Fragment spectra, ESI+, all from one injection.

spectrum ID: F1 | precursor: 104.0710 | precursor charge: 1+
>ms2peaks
51.0325/2%
57.0343/16% [C3H5O+ (loss of CH5NO)]
58.0658/4% [C3H8N+ (loss of CH2O2)]
75.0445/4% [C3H7O2+ (loss of CH3N)]
86.0396/3%
86.0606/100% [C4H8NO+ (loss of H2O)]
87.0449/4% [C4H7O2+ (loss of NH3)]
104.0710/78% [C4H10NO2+ (precursor)]
$$$$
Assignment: Tentatively 3-aminoisobutanoic acid, CC(CN)C(=O)O (C4H9NO2, [M+H]+). Estimated probability 0.62. RT = 651 s Collision energy 35.
Ranked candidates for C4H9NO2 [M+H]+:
  3-aminoisobutanoic acid, CC(CN)C(=O)O: 0.62
  other: 0.38

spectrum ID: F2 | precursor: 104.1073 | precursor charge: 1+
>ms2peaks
57.0342/1% [C3H5O+ (loss of C2H9N)]
58.0658/1% [C3H8N+ dimethyliminium]
60.0816/8% [C3H10N+ protonated trimethylamine]
86.0606/3%
104.1074/100% [C5H14NO+ (precursor)]
$$$$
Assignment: [M]+ of C5H14NO, probably Choline, C[N+](C)(C)CCO. Class: Organonitrogen compounds. Estimated probability 0.89. RT = 592 s Collision energy 35.
Ranked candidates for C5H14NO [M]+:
  Choline, C[N+](C)(C)CCO: 0.89
  other: 0.11

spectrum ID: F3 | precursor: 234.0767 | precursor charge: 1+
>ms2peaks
111.0446/6% [C6H7O2+ (loss of CH10NNaO2S)]
112.0739/18% [C4H11NNaO+ (loss of C3H6O3S)]
144.9931/100% [C3H6NaO3S+ (loss of C4H11NO)]
155.0707/6%
171.0653/4%
173.0816/17%
213.0592/4%
217.1073/10%
234.0758/31% [C7H17NNaO4S+ (precursor)]
$$$$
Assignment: Tentatively C[N+](C)(CCO)CCCS(=O)(=O)[O-] (C7H17NO4S, [M+Na]+). Class: Organic sulfonic acids and derivatives. Estimated probability 0.59. RT = 633 s Collision energy 35.
Ranked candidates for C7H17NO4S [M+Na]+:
  C[N+](C)(CCO)CCCS(=O)(=O)[O-]: 0.59
  other: 0.41

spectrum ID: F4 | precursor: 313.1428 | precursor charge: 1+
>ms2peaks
91.0325/2%
91.0548/100% [C7H7+]
149.0234/45% [C8H5O3+ (loss of C11H16O)]
176.1076/2%
193.1342/6%
221.1294/3%
239.1401/2%
$$$$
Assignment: Likely Benzyl butyl phthalate, CCCCOC(=O)c1ccccc1C(=O)OCc1ccccc1 or a close isomer (C19H20O4, [M+H]+). Estimated probability 0.86. RT = 599 s Collision energy 35.
Ranked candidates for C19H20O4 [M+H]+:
  Benzyl butyl phthalate, CCCCOC(=O)c1ccccc1C(=O)OCc1ccccc1: 0.86
  other: 0.14

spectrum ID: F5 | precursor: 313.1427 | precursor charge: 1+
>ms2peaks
91.0321/2%
91.0547/100% [C7H7+]
149.0233/38% [C8H5O3+ (loss of C11H16O)]
176.1074/2%
193.1343/4%
$$$$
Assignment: Likely Benzyl butyl phthalate, CCCCOC(=O)c1ccccc1C(=O)OCc1ccccc1 or a close isomer (C19H20O4, [M+H]+). Estimated probability 0.86. RT = 651 s Collision energy 35.
Ranked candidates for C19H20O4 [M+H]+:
  Benzyl butyl phthalate, CCCCOC(=O)c1ccccc1C(=O)OCc1ccccc1: 0.86
  other: 0.14

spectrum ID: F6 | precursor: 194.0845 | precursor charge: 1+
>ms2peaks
53.9927/2%
71.0737/3%
72.0814/51% [C4H10N+ (loss of C3H6O3S)]
87.0445/12% [C4H7O2+ (loss of C3H9NOS)]
123.0113/30% [C3H7O3S+ (loss of C4H9N)]
127.0067/2%
135.0440/10%
141.0216/6%
147.0804/27%
148.1125/3%
176.9612/4%
194.0845/100% [C7H16NO3S+ (precursor)]
$$$$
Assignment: Ion C7H16NO3S+, likely [M+H-H2O]+ of C7H17NO4S; structure open. A better scan would help confirm this. Estimated probability 0.71. RT = 654 s Collision energy 35.
Ranked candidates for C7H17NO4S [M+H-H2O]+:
  3-[2-hydroxypropyl(methyl)amino]propane-1-sulfonic acid, CC(O)CN(C)CCCS(=O)(=O)O: 0.32
  other: 0.68

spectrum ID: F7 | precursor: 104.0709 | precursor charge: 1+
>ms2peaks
50.9582/2%
57.0103/3%
57.0343/16% [C3H5O+ (loss of CH5NO)]
58.0658/10% [C3H8N+ (loss of CH2O2)]
60.0818/3%
86.0606/100% [C4H8NO+ (loss of H2O)]
87.0445/4%
104.0710/87% [C4H10NO2+ (precursor)]
$$$$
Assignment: Tentatively 3-aminoisobutanoic acid, CC(CN)C(=O)O (C4H9NO2, [M+H]+). Estimated probability 0.62. RT = 626 s Collision energy 35.
Ranked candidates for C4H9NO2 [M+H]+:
  3-aminoisobutanoic acid, CC(CN)C(=O)O: 0.62
  other: 0.38

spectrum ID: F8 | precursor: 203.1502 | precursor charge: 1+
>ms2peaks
70.0658/30% [C4H8N+ (loss of C4H11N3O2)]
71.0610/8% [C3H7N2+ (loss of C5H12N2O2)]
72.0815/3% [C4H10N+ (loss of C4H9N3O2)]
88.0875/34% [C3H10N3+ (loss of C5H9NO2)]
112.0873/2%
115.0870/7% [C5H11N2O+ (loss of C3H8N2O)]
116.0386/1%
116.0709/59% [C5H10NO2+ (loss of C3H9N3)]
126.1028/1%
133.0973/6% [C5H13N2O2+ (loss of C3H6N2)]
158.0926/11% [C6H12N3O2+ (loss of C2H7N)]
158.1288/40% [C7H16N3O+ (loss of CH3NO)]
172.1081/10% [C7H14N3O2+ (loss of CH5N)]
174.9854/3%
179.9915/3%
198.0013/6%
203.1503/100% [C8H19N4O2+ (precursor)]
$$$$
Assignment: Tentatively Symmetric dimethylarginine, CN=C(NC)NCCCC(N)C(=O)O (C8H18N4O2, [M+H]+). Class: Carboxylic acids and derivatives. Estimated probability 0.53. RT = 599 s Collision energy 35.
Ranked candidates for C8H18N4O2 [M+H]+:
  Symmetric dimethylarginine, CN=C(NC)NCCCC(N)C(=O)O: 0.53
  N,N-dimethylarginine, [H]N=C(NCCCC(N)C(=O)O)N(C)C: 0.12
  other: 0.35

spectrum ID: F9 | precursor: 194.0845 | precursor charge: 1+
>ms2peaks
59.0497/2%
71.0736/5%
72.0814/52% [C4H10N+ (loss of C3H6O3S)]
78.0449/2%
84.9134/2%
87.0447/8% [C4H7O2+ (loss of C3H9NOS)]
87.9890/2%
123.0113/28% [C3H7O3S+ (loss of C4H9N)]
135.0439/8%
141.0214/3%
147.0803/26%
176.9617/16%
194.0845/100% [C7H16NO3S+ (precursor)]
$$$$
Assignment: Ion formula probably C7H16NO3S+. Estimated probability 0.77. RT = 630 s Collision energy 35.

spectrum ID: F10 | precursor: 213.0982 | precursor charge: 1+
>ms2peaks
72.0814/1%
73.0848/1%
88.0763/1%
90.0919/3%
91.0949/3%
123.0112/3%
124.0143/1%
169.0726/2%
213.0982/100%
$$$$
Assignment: The ion is C7H18NO4S+. Class: Organic sulfonic acids and derivatives. What was isolated is the M+1 isotope of that ion. Estimated probability 0.98. RT = 640 s Collision energy 35.

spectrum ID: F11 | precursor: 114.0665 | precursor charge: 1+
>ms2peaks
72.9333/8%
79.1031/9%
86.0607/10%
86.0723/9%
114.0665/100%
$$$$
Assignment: Ion formula probably C4H8N3O+. The spectrum may be mixed. RT = 620 s Collision energy 35.

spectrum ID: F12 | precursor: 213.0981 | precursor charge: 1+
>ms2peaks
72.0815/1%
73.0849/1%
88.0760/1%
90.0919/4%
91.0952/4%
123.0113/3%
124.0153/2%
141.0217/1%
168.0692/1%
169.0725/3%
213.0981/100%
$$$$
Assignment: The ion is C7H18NO4S+. Class: Organic sulfonic acids and derivatives. What was isolated is the M+1 isotope of that ion. Estimated probability 0.98. RT = 585 s Collision energy 35.

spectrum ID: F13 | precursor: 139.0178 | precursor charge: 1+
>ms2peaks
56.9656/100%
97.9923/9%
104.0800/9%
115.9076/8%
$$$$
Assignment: Likely inorganic or metal-containing ion. Estimated probability 0.65. RT = 633 s Collision energy 35.

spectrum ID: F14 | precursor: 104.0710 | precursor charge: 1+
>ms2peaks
57.0342/17% [C3H5O+ (loss of CH5NO)]
58.0658/10% [C3H8N+ (loss of CH2O2)]
60.0816/81% [C3H10N+ (loss of CO2)]
75.0449/7% [C3H7O2+ (loss of CH3N)]
86.0606/100% [C4H8NO+ (loss of H2O)]
87.0447/9% [C4H7O2+ (loss of NH3)]
104.0710/87% [C4H10NO2+ (precursor)]
$$$$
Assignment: [M+H]+ of C4H9NO2, probably 3-aminoisobutanoic acid, CC(CN)C(=O)O. Class: Carboxylic acids and derivatives. Estimated probability 0.73. RT = 603 s Collision energy 35.
Ranked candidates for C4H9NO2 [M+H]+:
  3-aminoisobutanoic acid, CC(CN)C(=O)O: 0.73
  other: 0.27

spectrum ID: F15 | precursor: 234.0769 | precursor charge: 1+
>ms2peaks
112.0743/14% [C4H11NNaO+ (loss of C3H6O3S)]
144.9930/100% [C3H6NaO3S+ (loss of C4H11NO)]
155.0708/4%
173.0821/11%
217.1086/10%
234.0759/31% [C7H17NNaO4S+ (precursor)]
$$$$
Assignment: Tentatively C[N+](C)(CCO)CCCS(=O)(=O)[O-] (C7H17NO4S, [M+Na]+). Class: Organic sulfonic acids and derivatives. Estimated probability 0.59. RT = 657 s Collision energy 35.
Ranked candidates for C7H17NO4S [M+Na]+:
  C[N+](C)(CCO)CCCS(=O)(=O)[O-]: 0.59
  other: 0.41

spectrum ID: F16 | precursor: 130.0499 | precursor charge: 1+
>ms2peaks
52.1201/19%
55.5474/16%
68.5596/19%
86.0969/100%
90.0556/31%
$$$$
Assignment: The ion is C5H8NO3+. A better scan would help confirm this. Much of the strong signal is not assigned to this ion. RT = 623 s Collision energy 35.

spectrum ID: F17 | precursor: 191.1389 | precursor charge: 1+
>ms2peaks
57.0708/2%
59.0500/10% [C3H7O+ (loss of C5H12N2O2)]
84.0814/100% [C5H10N+ (loss of C3H9NO3)]
108.9048/3%
117.0744/4%
128.1074/10% [C7H14NO+ (loss of CH5NO2)]
130.0864/88% [C6H12NO2+ (*CCCCC(N)C(=O)O)]
146.1174/8% [C7H16NO2+ (loss of CH3NO)]
191.1392/38% [C8H19N2O3+ (precursor)]
$$$$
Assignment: [M+H]+ of C8H18N2O3, probably 2-amino-6-(2-hydroxyethylamino)hexanoic acid, NC(CCCCNCCO)C(=O)O. Class: Carboxylic acids and derivatives. Estimated probability 0.74. RT = 651 s Collision energy 35.
Ranked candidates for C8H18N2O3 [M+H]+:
  2-amino-6-(2-hydroxyethylamino)hexanoic acid, NC(CCCCNCCO)C(=O)O: 0.74
  other: 0.26

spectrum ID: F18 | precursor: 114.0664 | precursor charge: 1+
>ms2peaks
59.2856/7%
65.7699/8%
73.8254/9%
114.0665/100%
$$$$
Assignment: The ion is C4H8N3O+. A better scan would help confirm this. RT = 596 s Collision energy 35.

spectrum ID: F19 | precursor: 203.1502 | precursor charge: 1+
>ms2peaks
70.0659/29% [C4H8N+ (loss of C4H11N3O2)]
71.0611/9% [C3H7N2+ (loss of C5H12N2O2)]
72.0816/4% [C4H10N+ (loss of C4H9N3O2)]
82.9243/2%
88.0875/41% [C3H10N3+ (loss of C5H9NO2)]
115.0868/7% [C5H11N2O+ (loss of C3H8N2O)]
116.0708/51% [C5H10NO2+ (loss of C3H9N3)]
122.8650/3%
133.0976/6% [C5H13N2O2+ (loss of C3H6N2)]
156.9754/3%
158.0928/9% [C6H12N3O2+ (loss of C2H7N)]
158.1288/38% [C7H16N3O+ (loss of CH3NO)]
172.1078/6% [C7H14N3O2+ (loss of CH5N)]
174.9853/11%
179.9913/6%
198.0010/11%
203.1504/100% [C8H19N4O2+ (precursor)]
$$$$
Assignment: Tentatively Symmetric dimethylarginine, CN=C(NC)NCCCC(N)C(=O)O (C8H18N4O2, [M+H]+). Class: Carboxylic acids and derivatives. Estimated probability 0.52. RT = 623 s Collision energy 35.
Ranked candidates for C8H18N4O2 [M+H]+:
  Symmetric dimethylarginine, CN=C(NC)NCCCC(N)C(=O)O: 0.52
  N,N-dimethylarginine, [H]N=C(NCCCC(N)C(=O)O)N(C)C: 0.12
  other: 0.36

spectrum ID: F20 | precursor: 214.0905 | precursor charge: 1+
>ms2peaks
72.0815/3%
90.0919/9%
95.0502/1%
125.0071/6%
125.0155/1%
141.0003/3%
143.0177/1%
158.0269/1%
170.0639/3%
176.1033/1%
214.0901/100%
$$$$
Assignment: Ion formula probably C7H18NO4S+. What was isolated is the M+2 isotope of that ion. RT = 616 s Collision energy 35.

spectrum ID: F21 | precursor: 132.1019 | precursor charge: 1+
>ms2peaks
50.8917/21%
62.1331/20%
63.3955/23%
79.5045/25%
86.0974/100% [C5H12N+ (loss of CH2O2)]
90.0556/35% [C3H8NO2+ (loss of C3H6)]
112.2964/27%
$$$$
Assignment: Ion C6H14NO2+, likely [M+H]+ of C6H13NO2; structure open. Estimated probability 0.99. The spectrum may be mixed. RT = 640 s Collision energy 35.
Ranked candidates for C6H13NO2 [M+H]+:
  Leucine, CC(C)CC(N)C(=O)O: 0.25
  2-(propylamino)propanoic acid, CCCNC(C)C(=O)O: 0.04
  2-(propan-2-ylamino)propanoic acid, CC(C)NC(C)C(=O)O: 0.04
  other: 0.67

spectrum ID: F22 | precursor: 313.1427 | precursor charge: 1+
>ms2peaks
91.0547/100% [C7H7+]
149.0234/41% [C8H5O3+ (loss of C11H16O)]
176.1075/3%
193.1337/8%
221.1295/3%
$$$$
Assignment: Likely Benzyl butyl phthalate, CCCCOC(=O)c1ccccc1C(=O)OCc1ccccc1 or a close isomer (C19H20O4, [M+H]+). Class: Benzene and substituted derivatives. Estimated probability 0.86. RT = 627 s Collision energy 35.
Ranked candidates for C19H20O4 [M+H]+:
  Benzyl butyl phthalate, CCCCOC(=O)c1ccccc1C(=O)OCc1ccccc1: 0.86
  other: 0.14

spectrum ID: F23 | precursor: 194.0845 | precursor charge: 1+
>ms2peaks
71.0736/4%
72.0814/55% [C4H10N+ (loss of C3H6O3S)]
87.0446/10% [C4H7O2+ (loss of C3H9NOS)]
91.0545/2%
123.0111/28% [C3H7O3S+ (loss of C4H9N)]
135.0443/12%
141.0213/5%
147.0804/30%
148.1120/3%
176.9620/9%
194.0846/100% [C7H16NO3S+ (precursor)]
$$$$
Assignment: Ion C7H16NO3S+, likely [M+H-H2O]+ of C7H17NO4S; structure open. A better scan would help confirm this. Estimated probability 0.71. RT = 606 s Collision energy 35.
Ranked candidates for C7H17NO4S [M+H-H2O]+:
  3-[2-hydroxypropyl(methyl)amino]propane-1-sulfonic acid, CC(O)CN(C)CCCS(=O)(=O)O: 0.32
  other: 0.68

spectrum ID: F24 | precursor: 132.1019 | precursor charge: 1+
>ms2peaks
75.0127/34%
86.0605/41% [C4H8NO+ (loss of C2H6O)]
86.0973/100% [C5H12N+ (loss of CH2O2)]
90.0557/65% [C3H8NO2+ (loss of C3H6)]
98.9843/34%
$$$$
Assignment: Ion C6H14NO2+, likely [M+H]+ of C6H13NO2; structure open. Class: Carboxylic acids and derivatives. Estimated probability 0.90. The spectrum may be mixed. RT = 603 s Collision energy 35.
Ranked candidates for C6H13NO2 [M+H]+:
  2-(propylamino)propanoic acid, CCCNC(C)C(=O)O: 0.12
  other: 0.88

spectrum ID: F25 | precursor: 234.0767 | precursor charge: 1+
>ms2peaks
91.1264/2%
112.0737/17% [C4H11NNaO+ (loss of C3H6O3S)]
144.9930/100% [C3H6NaO3S+ (loss of C4H11NO)]
155.0711/5%
173.0814/8%
217.1078/8%
234.0764/38% [C7H17NNaO4S+ (precursor)]
$$$$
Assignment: Tentatively C[N+](C)(CCO)CCCS(=O)(=O)[O-] (C7H17NO4S, [M+Na]+). Class: Organic sulfonic acids and derivatives. Estimated probability 0.59. RT = 606 s Collision energy 35.
Ranked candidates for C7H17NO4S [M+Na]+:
  C[N+](C)(CCO)CCCS(=O)(=O)[O-]: 0.59
  other: 0.41

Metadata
Sample origin: Mus musculus
Instrument: Thermo Q Exactive Orbitrap
Preparation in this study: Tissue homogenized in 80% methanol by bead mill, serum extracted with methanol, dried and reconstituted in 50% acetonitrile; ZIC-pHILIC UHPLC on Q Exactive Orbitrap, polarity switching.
Sample metadata: time: embryonic day 10; health: normal pregnancy (euglycemic); treatment: 13C-glucose infusion of dam for 3 hours; genotype: wild type dam; material: fetal brain
Dataset: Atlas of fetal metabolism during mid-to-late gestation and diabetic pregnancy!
